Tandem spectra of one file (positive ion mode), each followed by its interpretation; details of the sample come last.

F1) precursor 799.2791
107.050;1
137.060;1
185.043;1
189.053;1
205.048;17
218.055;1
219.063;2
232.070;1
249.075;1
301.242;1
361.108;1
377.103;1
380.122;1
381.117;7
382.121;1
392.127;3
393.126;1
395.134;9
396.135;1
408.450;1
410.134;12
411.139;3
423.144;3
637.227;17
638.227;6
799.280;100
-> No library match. No confident formula. Mass differences fit C6H10O5 to 637.227. Low-mass fragments fit 107.050 C7H7O+. Elutes at 661 s.

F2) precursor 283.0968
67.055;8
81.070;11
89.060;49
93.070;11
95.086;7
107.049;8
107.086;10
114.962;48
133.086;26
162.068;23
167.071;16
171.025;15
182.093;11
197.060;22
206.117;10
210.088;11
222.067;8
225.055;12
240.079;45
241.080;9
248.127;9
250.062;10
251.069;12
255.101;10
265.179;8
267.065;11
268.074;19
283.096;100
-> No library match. No confident formula. Low-mass fragments fit 133.086 C6H13O3+, 107.049 C7H7O+, 95.086 C7H11+, 93.070 C7H9+, 89.060 C4H9O2+, 81.070 C6H9+, 67.055 C5H7+. Commonly read as 133.086 (polyethylene glycol unit), 89.060 (polyethylene glycol unit), though other structures fit. Elutes at 662 s.

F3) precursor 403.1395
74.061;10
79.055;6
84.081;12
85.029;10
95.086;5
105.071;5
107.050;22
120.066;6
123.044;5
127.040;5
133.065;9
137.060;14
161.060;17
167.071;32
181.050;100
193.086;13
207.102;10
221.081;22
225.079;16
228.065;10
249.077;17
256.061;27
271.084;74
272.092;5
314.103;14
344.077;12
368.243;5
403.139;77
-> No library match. No confident formula. Low-mass fragments fit 120.066 C4H10NO3+, 107.050 C7H7O+, 85.029 C4H5O2+, 84.081 C5H10N+, 79.055 C6H7+, 74.061 C3H8NO+. Elutes at 665 s.

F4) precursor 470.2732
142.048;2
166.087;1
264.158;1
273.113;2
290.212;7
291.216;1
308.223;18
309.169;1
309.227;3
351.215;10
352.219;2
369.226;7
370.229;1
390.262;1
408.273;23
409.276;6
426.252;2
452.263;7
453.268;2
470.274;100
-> Likely formula C22H41NO8 ([M+Na]+, ion C22H41NNaO8+). Elutes at 665 s.

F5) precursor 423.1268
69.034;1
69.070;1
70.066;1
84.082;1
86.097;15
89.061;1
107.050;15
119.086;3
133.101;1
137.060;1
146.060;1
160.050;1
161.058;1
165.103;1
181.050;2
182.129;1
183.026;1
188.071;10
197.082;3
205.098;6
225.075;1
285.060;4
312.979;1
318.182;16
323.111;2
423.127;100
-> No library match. No confident formula. Low-mass fragments fit 165.103 C9H13N2O+, 119.086 C9H11+, 107.050 C7H7O+, 89.061 C4H9O2+, 86.097 C5H12N+, 84.082 C5H10N+, 70.066 C4H8N+. Commonly read as 86.097 (leucine or isoleucine immonium), though other structures fit. Elutes at 666 s.

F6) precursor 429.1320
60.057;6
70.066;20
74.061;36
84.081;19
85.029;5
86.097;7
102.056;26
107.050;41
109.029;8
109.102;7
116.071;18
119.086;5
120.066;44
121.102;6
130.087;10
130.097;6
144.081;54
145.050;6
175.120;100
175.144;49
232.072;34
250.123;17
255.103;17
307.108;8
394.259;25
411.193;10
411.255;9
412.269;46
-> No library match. No confident formula. Low-mass fragments fit 144.081 C10H10N+, 130.087 C6H12NO2+, 121.102 C9H13+, 120.066 C4H10NO3+, 119.086 C9H11+, 116.071 C5H10NO2+, 109.102 C8H13+, 109.029 C6H5O2+, 107.050 C7H7O+, 102.056 C4H8NO2+, 86.097 C5H12N+, 85.029 C4H5O2+, 84.081 C5H10N+, 74.061 C3H8NO+, 70.066 C4H8N+. Commonly read as 84.081 (lysine or pipecolate immonium), 70.066 (proline immonium), though other structures fit. Elutes at 667 s.

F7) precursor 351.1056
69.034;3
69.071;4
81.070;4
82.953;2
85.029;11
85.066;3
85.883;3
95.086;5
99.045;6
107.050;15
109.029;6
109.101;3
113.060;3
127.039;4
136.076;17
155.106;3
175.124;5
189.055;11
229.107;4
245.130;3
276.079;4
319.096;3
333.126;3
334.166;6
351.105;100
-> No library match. No confident formula. Low-mass fragments fit 136.076 C8H10NO+, 113.060 C6H9O2+, 109.101 C8H13+, 109.029 C6H5O2+, 107.050 C7H7O+, 99.045 C5H7O2+, 95.086 C7H11+, 85.066 C5H9O+, 85.029 C4H5O2+, 81.070 C6H9+, 69.071 C5H9+, 69.034 C4H5O+. Commonly read as 136.076 (tyrosine immonium), though other structures fit. Elutes at 668 s.

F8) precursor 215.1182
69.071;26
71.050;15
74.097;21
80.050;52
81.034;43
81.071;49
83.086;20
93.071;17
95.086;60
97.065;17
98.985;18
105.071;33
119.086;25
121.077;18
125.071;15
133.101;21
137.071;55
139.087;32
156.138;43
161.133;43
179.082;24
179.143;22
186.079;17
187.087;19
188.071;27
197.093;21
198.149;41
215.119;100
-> Likely formula C13H14N2O ([M+H]+, ion C13H15N2O+). A better scan would help confirm this. (p = 0.73). Elutes at 668 s.
Fragment ions: m/z 215.119 C13H15N2O+ (precursor); m/z 187.087 C11H11N2O+ (C2H4 lost); m/z 139.087 C7H11N2O+ (C6H4 lost); m/z 137.071 C7H9N2O+ (C6H6 lost); m/z 133.101 C10H13+ (C3H2N2O lost); m/z 125.071 C6H9N2O+ (C7H6 lost); m/z 121.077 C7H9N2+ (C6H6O lost); m/z 119.086 C9H11+ (C4H4N2O lost); m/z 105.071 C8H9+; m/z 97.065 C6H9O+; m/z 95.086 C7H11+; m/z 93.071 C7H9+; m/z 83.086 C6H11+; m/z 81.071 C6H9+; m/z 81.034 C5H5O+; m/z 80.050 C5H6N+; m/z 71.050 C4H7O+; m/z 69.071 C5H9+

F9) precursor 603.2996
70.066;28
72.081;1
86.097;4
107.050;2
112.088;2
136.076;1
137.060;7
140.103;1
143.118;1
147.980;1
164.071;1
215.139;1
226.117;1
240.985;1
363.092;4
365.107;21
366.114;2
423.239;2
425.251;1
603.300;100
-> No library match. No confident formula. Low-mass fragments fit 136.076 C8H10NO+, 112.088 C5H10N3+, 107.050 C7H7O+, 86.097 C5H12N+, 70.066 C4H8N+. Commonly read as 70.066 (proline immonium), though other structures fit. Elutes at 669 s.

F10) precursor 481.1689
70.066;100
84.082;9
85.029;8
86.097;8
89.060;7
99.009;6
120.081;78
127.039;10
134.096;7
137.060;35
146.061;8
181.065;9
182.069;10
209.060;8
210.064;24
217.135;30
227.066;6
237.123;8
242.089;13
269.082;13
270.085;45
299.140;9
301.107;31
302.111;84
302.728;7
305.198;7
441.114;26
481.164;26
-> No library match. No confident formula. Mass differences fit C6H12O6 to 301.107. Low-mass fragments fit 120.081 C8H10N+, 89.060 C4H9O2+, 86.097 C5H12N+, 85.029 C4H5O2+, 84.082 C5H10N+. Commonly read as 120.081 (phenylalanine immonium), though other structures fit. Elutes at 669 s.

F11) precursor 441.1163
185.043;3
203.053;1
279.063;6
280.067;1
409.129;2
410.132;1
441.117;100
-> Likely formula C21H22O9 ([M+Na]+, ion C21H22NaO9+). Elutes at 670 s.

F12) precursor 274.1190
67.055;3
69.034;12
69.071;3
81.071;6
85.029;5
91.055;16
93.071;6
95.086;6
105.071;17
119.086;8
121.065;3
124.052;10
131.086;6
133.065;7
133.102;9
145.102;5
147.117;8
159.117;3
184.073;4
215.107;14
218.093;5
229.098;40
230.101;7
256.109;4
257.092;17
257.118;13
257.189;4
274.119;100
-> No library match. No confident formula. Mass differences fit NH3 to 257.092, H2O to 256.109, CH3NO to 229.098. Low-mass fragments fit 147.117 C11H15+, 145.102 C11H13+, 133.102 C10H13+, 131.086 C10H11+, 121.065 C8H9O+, 119.086 C9H11+, 105.071 C8H9+, 95.086 C7H11+, 93.071 C7H9+, 91.055 C7H7+, 85.029 C4H5O2+, 81.071 C6H9+, 69.071 C5H9+, 67.055 C5H7+. Commonly read as 91.055 (benzyl or tropylium), though other structures fit. Elutes at 671 s.

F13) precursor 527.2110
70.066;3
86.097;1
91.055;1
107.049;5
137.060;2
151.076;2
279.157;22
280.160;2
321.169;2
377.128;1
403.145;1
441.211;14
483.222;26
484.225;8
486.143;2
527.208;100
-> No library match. No confident formula. Mass differences fit CO2 to 483.222, C3H2O3 to 441.211. Low-mass fragments fit 107.049 C7H7O+, 70.066 C4H8N+. Elutes at 671 s.

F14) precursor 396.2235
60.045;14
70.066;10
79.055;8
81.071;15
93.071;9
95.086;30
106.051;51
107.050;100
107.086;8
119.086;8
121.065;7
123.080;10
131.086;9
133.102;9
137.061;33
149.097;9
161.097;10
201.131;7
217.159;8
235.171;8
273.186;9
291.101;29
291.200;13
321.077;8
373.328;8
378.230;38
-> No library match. No confident formula. Low-mass fragments fit 149.097 C10H13O+, 137.061 C8H9O2+, 133.102 C10H13+, 131.086 C10H11+, 119.086 C9H11+, 107.086 C8H11+, 107.050 C7H7O+, 106.051 C3H8NO3+, 95.086 C7H11+, 93.071 C7H9+, 81.071 C6H9+, 79.055 C6H7+, 70.066 C4H8N+. Elutes at 672 s.

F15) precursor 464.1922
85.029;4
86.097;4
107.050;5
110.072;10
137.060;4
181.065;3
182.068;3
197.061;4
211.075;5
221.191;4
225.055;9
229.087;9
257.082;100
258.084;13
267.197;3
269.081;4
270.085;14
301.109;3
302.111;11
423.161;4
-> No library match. No confident formula. Low-mass fragments fit 110.072 C5H8N3+, 107.050 C7H7O+. Elutes at 672 s.

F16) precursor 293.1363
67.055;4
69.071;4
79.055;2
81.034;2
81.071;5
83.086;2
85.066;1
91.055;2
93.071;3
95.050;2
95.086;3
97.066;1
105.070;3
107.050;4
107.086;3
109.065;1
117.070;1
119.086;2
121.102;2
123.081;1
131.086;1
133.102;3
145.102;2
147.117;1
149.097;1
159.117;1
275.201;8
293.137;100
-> Likely formula C14H22O5 ([M+Na]+, ion C14H22NaO5+). (p = 0.87). Elutes at 672 s.
Fragment ions: m/z 293.137 C14H22NaO5+ (precursor); m/z 159.117 C12H15+; m/z 149.097 C10H13O+; m/z 147.117 C11H15+; m/z 145.102 C11H13+; m/z 133.102 C10H13+; m/z 131.086 C10H11+; m/z 123.081 C8H11O+; m/z 121.102 C9H13+; m/z 119.086 C9H11+; m/z 117.070 C9H9+; m/z 109.065 C7H9O+; m/z 107.086 C8H11+; m/z 107.050 C7H7O+; m/z 105.070 C8H9+; m/z 97.066 C6H9O+; m/z 95.086 C7H11+; m/z 95.050 C6H7O+; m/z 93.071 C7H9+; m/z 91.055 C7H7+; m/z 85.066 C5H9O+; m/z 83.086 C6H11+; m/z 81.071 C6H9+; m/z 81.034 C5H5O+; m/z 79.055 C6H7+; m/z 69.071 C5H9+; m/z 67.055 C5H7+

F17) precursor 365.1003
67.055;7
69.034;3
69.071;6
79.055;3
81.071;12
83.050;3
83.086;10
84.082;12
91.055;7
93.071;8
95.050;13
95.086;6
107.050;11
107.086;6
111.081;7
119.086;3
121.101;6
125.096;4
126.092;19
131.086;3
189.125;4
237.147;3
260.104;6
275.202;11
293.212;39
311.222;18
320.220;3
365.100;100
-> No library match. No confident formula. Low-mass fragments fit 131.086 C10H11+, 126.092 C7H12NO+, 125.096 C8H13O+, 121.101 C9H13+, 119.086 C9H11+, 111.081 C7H11O+, 107.086 C8H11+, 107.050 C7H7O+, 95.086 C7H11+, 95.050 C6H7O+, 93.071 C7H9+, 91.055 C7H7+, 84.082 C5H10N+, 83.086 C6H11+, 83.050 C5H7O+, 81.071 C6H9+, 79.055 C6H7+, 69.034 C4H5O+, 67.055 C5H7+. Commonly read as 91.055 (benzyl or tropylium), 84.082 (lysine or pipecolate immonium), though other structures fit. Elutes at 673 s.

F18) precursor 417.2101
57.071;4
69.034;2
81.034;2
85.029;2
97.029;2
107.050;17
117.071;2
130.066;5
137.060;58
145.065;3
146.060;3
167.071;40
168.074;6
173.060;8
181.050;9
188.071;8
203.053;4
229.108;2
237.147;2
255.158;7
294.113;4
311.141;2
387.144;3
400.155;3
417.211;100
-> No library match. No confident formula. Mass differences fit C6H10O5 to 255.158. Low-mass fragments fit 130.066 C9H8N+, 107.050 C7H7O+. Elutes at 673 s.

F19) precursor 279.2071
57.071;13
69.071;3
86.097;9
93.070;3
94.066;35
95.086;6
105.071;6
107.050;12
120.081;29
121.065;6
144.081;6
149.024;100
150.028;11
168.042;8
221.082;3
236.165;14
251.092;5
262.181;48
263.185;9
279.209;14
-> Ion formula probably C16H27N2O2+. (p = 0.65). Elutes at 673 s.
Fragment ions: m/z 279.209 C16H27N2O2+ (precursor); m/z 262.181 C16H24NO2+ (NH3 lost); m/z 236.165 C14H22NO2+ (C2H5N lost); m/z 144.081 C10H10N+; m/z 121.065 C8H9O+; m/z 120.081 C8H10N+; m/z 107.050 C7H7O+; m/z 105.071 C8H9+; m/z 95.086 C7H11+; m/z 94.066 C6H8N+; m/z 86.097 C5H12N+; m/z 57.071 C4H9+

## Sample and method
Sample origin: Cyrtopodium glutiniferum
MS platform: Q Exactive Plus
Preparation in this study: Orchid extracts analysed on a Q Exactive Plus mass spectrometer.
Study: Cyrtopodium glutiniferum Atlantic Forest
